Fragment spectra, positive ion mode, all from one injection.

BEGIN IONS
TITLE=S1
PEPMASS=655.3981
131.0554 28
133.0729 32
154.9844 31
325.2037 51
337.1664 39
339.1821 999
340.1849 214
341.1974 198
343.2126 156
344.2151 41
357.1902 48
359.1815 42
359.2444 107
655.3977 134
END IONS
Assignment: The ion is C40H56NaO6+. Retention 5.7 min.

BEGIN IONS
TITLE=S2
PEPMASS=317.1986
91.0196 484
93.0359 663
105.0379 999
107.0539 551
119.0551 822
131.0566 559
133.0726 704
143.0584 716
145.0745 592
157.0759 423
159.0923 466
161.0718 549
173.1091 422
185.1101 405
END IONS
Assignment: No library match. No confident formula. Fragments with one fitting formula: 157.0759 C10H9N2+. Retention 5.8 min.

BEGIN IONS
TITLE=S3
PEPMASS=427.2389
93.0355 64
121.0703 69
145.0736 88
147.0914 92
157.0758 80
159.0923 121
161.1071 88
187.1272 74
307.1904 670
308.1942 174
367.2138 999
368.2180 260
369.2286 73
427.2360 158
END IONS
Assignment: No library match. No confident formula. Fragments with one fitting formula: 161.1071 C10H13N2+, 157.0758 C10H9N2+. Retention 5.8 min.

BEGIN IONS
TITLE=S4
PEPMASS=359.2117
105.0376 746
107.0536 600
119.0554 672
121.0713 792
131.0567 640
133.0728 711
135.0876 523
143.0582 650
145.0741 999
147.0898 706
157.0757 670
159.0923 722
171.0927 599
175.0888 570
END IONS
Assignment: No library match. No confident formula. Fragments with one fitting formula: 157.0757 C10H9N2+. Retention 5.8 min.

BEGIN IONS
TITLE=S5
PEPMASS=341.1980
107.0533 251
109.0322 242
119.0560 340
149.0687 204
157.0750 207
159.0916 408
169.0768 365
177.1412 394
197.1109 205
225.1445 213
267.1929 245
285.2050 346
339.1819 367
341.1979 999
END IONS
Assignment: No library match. No confident formula. Retention 5.8 min.

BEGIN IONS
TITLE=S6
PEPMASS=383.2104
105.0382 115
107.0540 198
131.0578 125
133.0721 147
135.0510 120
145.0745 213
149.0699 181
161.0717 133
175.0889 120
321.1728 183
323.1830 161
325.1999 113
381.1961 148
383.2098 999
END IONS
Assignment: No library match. No confident formula. Retention 5.8 min.

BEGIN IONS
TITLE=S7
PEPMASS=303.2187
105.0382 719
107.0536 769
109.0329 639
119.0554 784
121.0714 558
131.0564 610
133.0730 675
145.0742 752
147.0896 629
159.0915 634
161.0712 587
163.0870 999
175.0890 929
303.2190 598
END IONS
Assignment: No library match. No confident formula. Retention 5.8 min.

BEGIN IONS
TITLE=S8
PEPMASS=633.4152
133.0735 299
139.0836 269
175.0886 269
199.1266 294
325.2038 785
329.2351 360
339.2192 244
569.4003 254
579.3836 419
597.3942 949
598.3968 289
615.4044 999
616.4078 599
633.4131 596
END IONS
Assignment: Best ion formula, uncertain: C40H57O6+. This ion alone may not settle the call. Retention 5.9 min.

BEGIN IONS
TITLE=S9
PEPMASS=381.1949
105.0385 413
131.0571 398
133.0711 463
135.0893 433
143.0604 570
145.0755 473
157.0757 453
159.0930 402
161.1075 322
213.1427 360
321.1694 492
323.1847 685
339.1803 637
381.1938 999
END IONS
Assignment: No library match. No confident formula. Fragments with one fitting formula: 161.1075 C10H13N2+, 157.0757 C10H9N2+, 145.0755 C9H9N2+, 143.0604 C9H7N2+. Retention 5.9 min.

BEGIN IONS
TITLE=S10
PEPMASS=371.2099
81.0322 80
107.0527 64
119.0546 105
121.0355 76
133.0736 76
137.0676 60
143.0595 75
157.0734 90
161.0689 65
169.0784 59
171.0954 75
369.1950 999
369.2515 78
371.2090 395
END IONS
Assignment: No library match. Ranked ion formulas (unconfirmed): C18H32N2O4P+ 0.13. Retention 5.9 min.

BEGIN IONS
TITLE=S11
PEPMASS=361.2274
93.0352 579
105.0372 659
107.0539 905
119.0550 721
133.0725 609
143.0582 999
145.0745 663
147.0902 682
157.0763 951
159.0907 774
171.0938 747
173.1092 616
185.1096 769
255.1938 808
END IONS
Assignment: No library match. No confident formula. Fragments with one fitting formula: 157.0763 C10H9N2+. Retention 5.9 min.

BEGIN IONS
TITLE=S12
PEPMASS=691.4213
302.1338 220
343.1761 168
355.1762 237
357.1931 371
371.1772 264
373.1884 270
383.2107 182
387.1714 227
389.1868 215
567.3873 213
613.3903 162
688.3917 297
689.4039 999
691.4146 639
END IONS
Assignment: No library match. No confident formula. Retention 6.0 min.

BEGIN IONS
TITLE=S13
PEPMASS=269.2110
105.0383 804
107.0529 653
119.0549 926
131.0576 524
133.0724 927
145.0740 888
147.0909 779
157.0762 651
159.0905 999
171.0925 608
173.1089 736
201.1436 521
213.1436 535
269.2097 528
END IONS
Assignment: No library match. No confident formula. Retention 6.1 min.

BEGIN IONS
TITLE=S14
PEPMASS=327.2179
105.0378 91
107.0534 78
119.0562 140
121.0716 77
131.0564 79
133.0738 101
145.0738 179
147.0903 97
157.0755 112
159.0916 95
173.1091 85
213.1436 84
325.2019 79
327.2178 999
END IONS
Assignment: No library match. No confident formula. Fragments with one fitting formula: 157.0755 C10H9N2+. Retention 6.1 min.

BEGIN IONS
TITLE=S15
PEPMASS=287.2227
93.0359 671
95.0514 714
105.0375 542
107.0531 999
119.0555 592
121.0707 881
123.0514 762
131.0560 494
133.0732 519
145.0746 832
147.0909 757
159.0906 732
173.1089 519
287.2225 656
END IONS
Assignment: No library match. No confident formula. Retention 6.1 min.

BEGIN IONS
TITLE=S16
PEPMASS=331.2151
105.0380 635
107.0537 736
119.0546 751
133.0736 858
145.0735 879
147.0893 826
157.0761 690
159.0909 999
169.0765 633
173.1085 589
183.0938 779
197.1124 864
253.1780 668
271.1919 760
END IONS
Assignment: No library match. No confident formula. Fragments with one fitting formula: 169.0765 C11H9N2+, 157.0761 C10H9N2+. Retention 6.2 min.

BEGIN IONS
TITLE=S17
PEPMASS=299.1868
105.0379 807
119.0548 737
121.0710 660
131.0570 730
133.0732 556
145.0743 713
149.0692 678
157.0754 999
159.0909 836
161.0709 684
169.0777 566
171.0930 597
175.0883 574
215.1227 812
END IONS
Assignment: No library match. No confident formula. Retention 6.2 min.

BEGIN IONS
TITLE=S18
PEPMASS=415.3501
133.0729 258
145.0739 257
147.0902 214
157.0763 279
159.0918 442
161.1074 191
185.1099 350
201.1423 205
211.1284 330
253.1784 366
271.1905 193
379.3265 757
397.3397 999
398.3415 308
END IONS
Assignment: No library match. No confident formula. Mass differences fit H2O to 397.3397. Fragments with one fitting formula: 161.1074 C10H13N2+, 157.0763 C10H9N2+. Retention 6.2 min.

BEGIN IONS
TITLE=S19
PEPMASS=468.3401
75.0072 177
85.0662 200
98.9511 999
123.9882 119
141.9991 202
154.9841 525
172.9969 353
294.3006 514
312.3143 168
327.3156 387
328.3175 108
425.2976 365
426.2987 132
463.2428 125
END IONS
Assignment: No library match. No confident formula. Fragments with one fitting formula: 75.0072 C2H3O3+. Retention 6.2 min.

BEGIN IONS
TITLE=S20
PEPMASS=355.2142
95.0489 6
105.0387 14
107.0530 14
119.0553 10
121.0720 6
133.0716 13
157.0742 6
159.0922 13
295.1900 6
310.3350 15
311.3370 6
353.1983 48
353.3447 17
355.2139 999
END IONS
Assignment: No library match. No confident formula. Fragments with one fitting formula: 95.0489 C6H7O+. Retention 6.2 min.

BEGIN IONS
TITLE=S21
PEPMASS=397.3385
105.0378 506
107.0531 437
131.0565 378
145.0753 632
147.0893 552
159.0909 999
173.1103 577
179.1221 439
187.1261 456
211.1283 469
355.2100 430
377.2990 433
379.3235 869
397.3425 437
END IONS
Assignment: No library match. No confident formula. Retention 6.3 min.

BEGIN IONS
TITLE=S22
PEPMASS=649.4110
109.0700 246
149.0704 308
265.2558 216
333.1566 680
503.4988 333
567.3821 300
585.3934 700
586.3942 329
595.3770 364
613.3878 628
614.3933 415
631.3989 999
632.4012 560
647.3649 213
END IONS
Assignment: Best ion formula, uncertain: C40H57O7+. Some main peaks are unassigned, so the spectrum may be mixed. Retention 6.3 min.

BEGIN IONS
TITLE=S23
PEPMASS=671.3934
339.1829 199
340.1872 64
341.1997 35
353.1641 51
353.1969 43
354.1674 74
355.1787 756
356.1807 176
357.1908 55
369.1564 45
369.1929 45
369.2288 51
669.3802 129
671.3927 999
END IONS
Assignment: Best ion formula, uncertain: C40H56NaO7+. This ion alone may not settle the call. Retention 6.3 min.

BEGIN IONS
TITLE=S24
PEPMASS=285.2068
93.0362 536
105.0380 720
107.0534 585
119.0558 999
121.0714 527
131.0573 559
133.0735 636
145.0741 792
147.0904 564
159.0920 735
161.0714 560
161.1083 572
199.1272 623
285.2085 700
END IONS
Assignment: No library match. No confident formula. Retention 6.3 min.

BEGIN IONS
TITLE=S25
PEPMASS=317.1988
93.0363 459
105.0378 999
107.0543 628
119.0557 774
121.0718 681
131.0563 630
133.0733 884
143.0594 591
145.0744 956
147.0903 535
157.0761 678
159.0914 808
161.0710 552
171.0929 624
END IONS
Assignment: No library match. No confident formula. Fragments with one fitting formula: 157.0761 C10H9N2+. Retention 6.4 min.

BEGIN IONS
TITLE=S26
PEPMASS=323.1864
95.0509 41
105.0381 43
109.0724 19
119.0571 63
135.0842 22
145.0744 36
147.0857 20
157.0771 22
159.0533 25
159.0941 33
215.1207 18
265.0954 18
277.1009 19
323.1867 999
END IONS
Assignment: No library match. No confident formula. Retention 6.5 min.

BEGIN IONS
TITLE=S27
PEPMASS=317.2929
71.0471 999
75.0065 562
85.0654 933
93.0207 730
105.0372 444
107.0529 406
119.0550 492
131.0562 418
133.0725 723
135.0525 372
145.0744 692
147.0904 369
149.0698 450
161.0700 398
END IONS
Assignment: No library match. No confident formula. Fragments with one fitting formula: 85.0654 C5H9O+. Retention 6.5 min.

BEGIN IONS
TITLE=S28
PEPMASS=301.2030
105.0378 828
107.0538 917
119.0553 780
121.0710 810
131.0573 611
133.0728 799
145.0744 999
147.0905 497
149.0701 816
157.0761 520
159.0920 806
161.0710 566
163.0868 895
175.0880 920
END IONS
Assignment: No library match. No confident formula. Fragments with one fitting formula: 157.0761 C10H9N2+. Retention 6.6 min.

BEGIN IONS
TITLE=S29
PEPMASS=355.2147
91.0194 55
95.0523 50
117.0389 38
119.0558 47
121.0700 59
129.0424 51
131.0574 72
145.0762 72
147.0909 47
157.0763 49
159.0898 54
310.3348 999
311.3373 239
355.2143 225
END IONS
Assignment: Best ion formula, uncertain: C23H28N2Na+. This scan alone may not settle the call. Some main peaks are unassigned, so the spectrum may be mixed. Retention 6.6 min.

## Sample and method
Source: Sarcophyton trocheliophorum
Mass spectrometer: maXis
Extract: dichloromethane-methanol (1:1)
Method: C18 reverse phase, ESI positive, maXis
Latitude and longitude as deposited: 7.18 N, 134.36 E
Material: soft coral crude extract
Setting: Wonder Channel
Project: Sarcophyton coral samples from Palau
Keywords: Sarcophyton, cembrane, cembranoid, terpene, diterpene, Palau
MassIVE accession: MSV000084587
